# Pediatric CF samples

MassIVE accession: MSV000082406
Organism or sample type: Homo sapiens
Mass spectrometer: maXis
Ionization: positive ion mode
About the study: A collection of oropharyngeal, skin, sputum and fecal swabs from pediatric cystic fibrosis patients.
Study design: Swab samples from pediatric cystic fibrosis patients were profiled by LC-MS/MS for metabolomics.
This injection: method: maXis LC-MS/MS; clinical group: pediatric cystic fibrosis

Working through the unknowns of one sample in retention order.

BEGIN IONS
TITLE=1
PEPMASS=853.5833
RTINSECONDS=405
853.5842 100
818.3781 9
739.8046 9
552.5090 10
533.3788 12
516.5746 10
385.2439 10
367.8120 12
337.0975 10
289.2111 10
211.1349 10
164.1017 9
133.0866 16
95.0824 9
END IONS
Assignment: Best ion formula, uncertain: C42H86NaO15+. This ion alone may not settle the call.

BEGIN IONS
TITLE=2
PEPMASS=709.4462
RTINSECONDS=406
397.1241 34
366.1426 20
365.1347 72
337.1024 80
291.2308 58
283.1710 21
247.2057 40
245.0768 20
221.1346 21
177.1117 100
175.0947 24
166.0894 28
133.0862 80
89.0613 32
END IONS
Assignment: Fragments with one fitting formula: 133.0862 C6H13O3+. Formula: undetermined. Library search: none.

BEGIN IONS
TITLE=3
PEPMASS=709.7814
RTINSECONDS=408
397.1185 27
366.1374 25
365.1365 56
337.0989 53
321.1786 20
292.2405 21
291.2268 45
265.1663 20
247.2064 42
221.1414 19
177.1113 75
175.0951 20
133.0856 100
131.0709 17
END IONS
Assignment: Fragments with one fitting formula: 133.0856 C6H13O3+. Formula: undetermined. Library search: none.

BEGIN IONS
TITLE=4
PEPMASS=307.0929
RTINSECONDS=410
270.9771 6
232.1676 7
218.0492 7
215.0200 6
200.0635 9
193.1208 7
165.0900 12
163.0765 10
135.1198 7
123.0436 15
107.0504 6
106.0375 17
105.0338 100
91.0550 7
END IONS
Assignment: C17H16NaO4+; most likely C17H16O4 as [M+Na]+. No structure assigned. Estimated probability 0.89.
Possible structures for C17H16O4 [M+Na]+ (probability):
CC(COC(=O)c1ccccc1)OC(=O)c1ccccc1 (45%)
3-benzoyloxypropyl benzoate, O=C(OCCCOC(=O)c1ccccc1)c1ccccc1 (9%)
none of these (46%)
Peak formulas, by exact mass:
105.0338 C7H5O+
123.0436 C7H7O2+
165.0900 C10H13O2+

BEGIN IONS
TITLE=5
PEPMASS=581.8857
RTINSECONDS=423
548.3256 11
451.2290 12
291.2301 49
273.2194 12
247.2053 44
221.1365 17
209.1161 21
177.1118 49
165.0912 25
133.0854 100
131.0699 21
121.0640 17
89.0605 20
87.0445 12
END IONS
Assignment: Fragments with one fitting formula: 165.0912 C10H13O2+, 131.0699 C6H11O3+, 87.0445 C4H7O2+. Formula: undetermined. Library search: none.

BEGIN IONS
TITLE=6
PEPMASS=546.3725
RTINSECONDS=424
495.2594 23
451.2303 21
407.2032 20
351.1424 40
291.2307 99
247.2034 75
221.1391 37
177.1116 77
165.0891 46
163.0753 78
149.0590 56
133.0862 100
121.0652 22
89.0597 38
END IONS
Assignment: Fragments with one fitting formula: 133.0862 C6H13O3+, 121.0652 C8H9O+, 89.0597 C4H9O2+. Tentative formulas, best first: C27H52N3O8+ (score 0.12, explains 75%). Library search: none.

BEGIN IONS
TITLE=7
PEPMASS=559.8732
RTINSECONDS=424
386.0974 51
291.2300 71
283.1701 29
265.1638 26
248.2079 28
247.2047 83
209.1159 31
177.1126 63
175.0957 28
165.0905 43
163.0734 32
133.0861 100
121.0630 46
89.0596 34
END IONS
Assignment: Fragments with one fitting formula: 133.0861 C6H13O3+, 89.0596 C4H9O2+. Formula: undetermined. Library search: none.

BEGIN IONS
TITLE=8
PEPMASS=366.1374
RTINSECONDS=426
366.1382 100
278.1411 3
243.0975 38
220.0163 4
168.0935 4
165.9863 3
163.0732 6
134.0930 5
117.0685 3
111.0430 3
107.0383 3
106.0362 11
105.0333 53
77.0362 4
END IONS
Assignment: Best ion formula, uncertain: C14H24NO10+. Possibly formed in the source.

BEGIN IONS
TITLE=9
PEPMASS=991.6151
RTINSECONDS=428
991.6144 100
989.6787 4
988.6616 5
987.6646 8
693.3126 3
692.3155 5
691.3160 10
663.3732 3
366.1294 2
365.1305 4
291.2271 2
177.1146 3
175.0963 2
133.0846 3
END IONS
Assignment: Best ion formula, uncertain: C49H92NaO18+. This ion alone may not settle the call.

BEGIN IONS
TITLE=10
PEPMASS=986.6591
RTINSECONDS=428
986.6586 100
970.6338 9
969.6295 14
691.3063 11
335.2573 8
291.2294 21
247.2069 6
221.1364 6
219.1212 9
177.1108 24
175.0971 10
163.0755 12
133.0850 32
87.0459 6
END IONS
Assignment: Best ion formula, uncertain: C49H96NO18+. Estimated probability 0.55.
Possible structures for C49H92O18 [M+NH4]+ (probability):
CCCCCCCCCc1ccc(OCCOCCOCCOCCOCCOCCOCCOCCOCCOCCOCCOCCOCCOCCOCCOCCOCCO)cc1 (27%)
none of these (73%)
Peak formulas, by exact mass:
133.0850 C6H13O3+
163.0755 C10H11O2+
177.1108 C8H17O4+
219.1212 C10H19O5+
335.2573 C21H35O3+
969.6295 C49H93O18+ (NH3 lost)
986.6586 precursor

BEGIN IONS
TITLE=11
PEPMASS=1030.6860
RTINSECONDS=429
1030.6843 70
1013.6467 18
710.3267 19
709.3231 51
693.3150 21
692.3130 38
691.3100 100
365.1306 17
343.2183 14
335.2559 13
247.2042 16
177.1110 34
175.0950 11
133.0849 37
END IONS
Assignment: Best ion formula, uncertain: C51H100NO19+.

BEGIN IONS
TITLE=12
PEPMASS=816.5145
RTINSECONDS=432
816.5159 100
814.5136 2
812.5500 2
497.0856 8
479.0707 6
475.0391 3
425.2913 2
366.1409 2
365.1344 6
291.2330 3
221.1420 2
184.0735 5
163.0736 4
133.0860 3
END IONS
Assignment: Best ion formula, uncertain: C46H75NO9P+. This scan alone may not settle the call.

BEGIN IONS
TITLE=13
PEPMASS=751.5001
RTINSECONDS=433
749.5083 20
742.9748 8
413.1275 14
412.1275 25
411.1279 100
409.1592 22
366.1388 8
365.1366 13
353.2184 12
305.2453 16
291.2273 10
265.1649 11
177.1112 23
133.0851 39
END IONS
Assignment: Tentative formulas, best first: C41H72N2O8P+ (score 0.14, explains 84%). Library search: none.

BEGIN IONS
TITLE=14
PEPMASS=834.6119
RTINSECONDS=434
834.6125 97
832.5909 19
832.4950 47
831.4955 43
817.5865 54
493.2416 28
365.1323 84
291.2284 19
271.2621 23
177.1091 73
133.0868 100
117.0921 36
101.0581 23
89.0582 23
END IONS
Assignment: Best ion formula, uncertain: C41H88NO15+. This scan alone may not settle the call.

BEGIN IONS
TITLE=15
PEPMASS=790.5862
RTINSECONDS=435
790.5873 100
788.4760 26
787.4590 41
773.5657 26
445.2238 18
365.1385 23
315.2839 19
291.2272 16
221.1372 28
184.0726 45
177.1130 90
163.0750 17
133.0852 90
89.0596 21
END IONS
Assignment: Fragments with one fitting formula: 89.0596 C4H9O2+. Formula: undetermined. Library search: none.

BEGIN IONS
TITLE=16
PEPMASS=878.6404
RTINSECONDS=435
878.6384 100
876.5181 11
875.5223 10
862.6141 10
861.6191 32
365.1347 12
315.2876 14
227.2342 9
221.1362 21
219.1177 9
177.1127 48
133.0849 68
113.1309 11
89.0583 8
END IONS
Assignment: Best ion formula, uncertain: C43H92NO16+. This scan alone may not settle the call.

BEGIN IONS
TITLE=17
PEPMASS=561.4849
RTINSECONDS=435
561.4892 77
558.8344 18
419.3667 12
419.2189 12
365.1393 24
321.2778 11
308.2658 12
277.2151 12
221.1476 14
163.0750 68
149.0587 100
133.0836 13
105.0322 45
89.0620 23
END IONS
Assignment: Best ion formula, uncertain: C36H65O4+. Estimated probability 0.57.
Peak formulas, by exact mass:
149.0587 C9H9O2+
163.0750 C10H11O2+
277.2151 C18H29O2+
321.2778 C21H37O2+
561.4892 precursor

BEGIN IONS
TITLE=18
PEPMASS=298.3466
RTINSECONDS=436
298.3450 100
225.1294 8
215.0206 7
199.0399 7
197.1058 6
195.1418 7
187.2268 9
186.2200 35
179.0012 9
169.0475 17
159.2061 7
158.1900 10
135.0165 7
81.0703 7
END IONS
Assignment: Best ion formula, uncertain: C20H44N+.

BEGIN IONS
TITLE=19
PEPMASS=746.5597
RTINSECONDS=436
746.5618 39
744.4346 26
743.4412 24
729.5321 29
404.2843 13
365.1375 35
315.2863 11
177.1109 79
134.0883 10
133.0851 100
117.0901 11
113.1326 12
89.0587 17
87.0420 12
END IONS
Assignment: Best ion formula, uncertain: C37H80NO13+. Estimated probability 0.53.
Possible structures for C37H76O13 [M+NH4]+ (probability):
CCCCCCCCCCCCCOCCOCCOCCOCCOCCOCCOCCOCCOCCOCCOCCOCCO (27%)
CC(C)CCCCCCCCCCOCCOCCOCCOCCOCCOCCOCCOCCOCCOCCOCCOCCO (4%)
CCCCCCC(CCCCC)COCCOCCOCCOCCOCCOCCOCCOCCOCCOCCOCCOCCO (3%)
none of these (66%)
Peak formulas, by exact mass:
89.0587 C4H9O2+
113.1326 C8H17+
117.0901 C6H13O2+
133.0851 C6H13O3+
177.1109 C8H17O4+
729.5321 C37H77O13+ (NH3 lost)
746.5618 precursor

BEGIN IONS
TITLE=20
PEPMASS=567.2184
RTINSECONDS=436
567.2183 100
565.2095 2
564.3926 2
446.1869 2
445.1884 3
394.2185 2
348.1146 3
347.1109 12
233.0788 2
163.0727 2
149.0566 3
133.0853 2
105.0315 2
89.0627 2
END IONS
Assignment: Best ion formula, uncertain: C29H36NaO10+. This scan alone may not settle the call. Estimated probability 0.82.
Peak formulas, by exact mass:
105.0315 C5H6NaO+
133.0853 C6H13O3+
149.0566 C7H10NaO2+
163.0727 C8H12NaO2+
233.0788 C11H14NaO4+
567.2183 precursor

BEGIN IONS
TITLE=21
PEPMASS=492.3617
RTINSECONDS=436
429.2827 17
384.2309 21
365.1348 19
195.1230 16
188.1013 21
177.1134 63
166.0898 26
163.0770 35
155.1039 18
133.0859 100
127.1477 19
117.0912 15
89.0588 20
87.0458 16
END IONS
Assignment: Fragments with one fitting formula: 133.0859 C6H13O3+, 127.1477 C9H19+, 117.0912 C6H13O2+, 89.0588 C4H9O2+. Formula: undetermined. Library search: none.

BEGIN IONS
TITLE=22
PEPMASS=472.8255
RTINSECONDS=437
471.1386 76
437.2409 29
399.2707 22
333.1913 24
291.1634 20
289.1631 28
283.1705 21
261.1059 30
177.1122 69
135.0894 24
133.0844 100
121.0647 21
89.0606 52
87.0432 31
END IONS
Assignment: Fragments with one fitting formula: 121.0647 C8H9O+, 87.0432 C4H7O2+. Formula: undetermined. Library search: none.

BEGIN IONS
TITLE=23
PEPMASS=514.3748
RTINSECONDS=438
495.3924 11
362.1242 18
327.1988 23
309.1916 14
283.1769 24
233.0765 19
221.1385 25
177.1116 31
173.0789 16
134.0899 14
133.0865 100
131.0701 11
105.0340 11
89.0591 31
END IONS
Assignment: Fragments with one fitting formula: 131.0701 C6H11O3+, 89.0591 C4H9O2+. Formula: undetermined. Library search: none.

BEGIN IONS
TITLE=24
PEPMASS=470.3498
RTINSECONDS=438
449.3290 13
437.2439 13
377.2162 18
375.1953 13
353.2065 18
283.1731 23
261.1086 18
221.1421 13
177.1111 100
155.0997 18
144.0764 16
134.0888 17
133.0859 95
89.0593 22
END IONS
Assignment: Fragments with one fitting formula: 133.0859 C6H13O3+, 89.0593 C4H9O2+. Formula: undetermined. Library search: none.

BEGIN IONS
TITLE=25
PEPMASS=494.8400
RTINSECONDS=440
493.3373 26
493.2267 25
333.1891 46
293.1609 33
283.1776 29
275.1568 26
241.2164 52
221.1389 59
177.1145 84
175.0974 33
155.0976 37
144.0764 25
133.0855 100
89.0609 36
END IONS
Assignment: Fragments with one fitting formula: 144.0764 C5H10N3O2+, 133.0855 C6H13O3+. Formula: undetermined. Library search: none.

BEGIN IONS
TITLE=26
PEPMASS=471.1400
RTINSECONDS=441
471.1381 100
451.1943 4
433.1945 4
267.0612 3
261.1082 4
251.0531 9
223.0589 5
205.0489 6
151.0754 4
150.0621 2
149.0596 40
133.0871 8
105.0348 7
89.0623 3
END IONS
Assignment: C23H28KO8+; most likely C23H28O8 as [M+K]+. No structure assigned. Estimated probability 0.84.
Peak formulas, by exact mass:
149.0596 C9H9O2+
151.0754 C9H11O2+
205.0489 C11H9O4+
223.0589 C11H11O5+
267.0612 C11H16KO5+
471.1381 precursor

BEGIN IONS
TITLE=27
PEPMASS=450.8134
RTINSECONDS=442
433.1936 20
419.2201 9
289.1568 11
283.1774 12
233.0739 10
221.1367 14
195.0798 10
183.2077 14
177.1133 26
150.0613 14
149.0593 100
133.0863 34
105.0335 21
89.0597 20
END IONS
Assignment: Fragments with one fitting formula: 133.0863 C6H13O3+, 89.0597 C4H9O2+. Formula: undetermined. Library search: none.

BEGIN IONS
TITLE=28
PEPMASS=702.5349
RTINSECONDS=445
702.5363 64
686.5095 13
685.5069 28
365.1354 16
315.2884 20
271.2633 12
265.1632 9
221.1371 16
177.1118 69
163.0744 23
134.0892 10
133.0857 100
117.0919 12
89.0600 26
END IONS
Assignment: C35H76NO12+; most likely C35H72O12 as [M+NH4]+. No structure assigned. Estimated probability 0.77.
Possible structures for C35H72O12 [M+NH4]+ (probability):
CCCCCCCCCCCCCOCCOCCOCCOCCOCCOCCOCCOCCOCCOCCOCCO (32%)
CC(C)CCCCCCCCCCOCCOCCOCCOCCOCCOCCOCCOCCOCCOCCOCCO (4%)
none of these (64%)
Peak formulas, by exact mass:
89.0600 C4H9O2+
133.0857 C6H13O3+
163.0744 C10H11O2+
177.1118 C8H17O4+
221.1371 C10H21O5+
265.1632 C12H25O6+
271.2633 C17H35O2+
315.2884 C19H39O3+
685.5069 C35H73O12+ (NH3 lost)
702.5363 precursor

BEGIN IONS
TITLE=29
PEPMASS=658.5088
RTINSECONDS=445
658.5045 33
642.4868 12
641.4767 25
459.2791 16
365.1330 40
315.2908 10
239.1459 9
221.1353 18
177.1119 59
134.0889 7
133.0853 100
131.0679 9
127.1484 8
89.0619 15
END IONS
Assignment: C33H72NO11+; most likely C33H68O11 as [M+NH4]+. No structure assigned. Likely class: Organooxygen compounds. This scan alone may not settle the call. Estimated probability 0.90.
Peak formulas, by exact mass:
127.1484 C9H19+
133.0853 C6H13O3+
177.1119 C8H17O4+
459.2791 C20H43O11+
658.5045 precursor
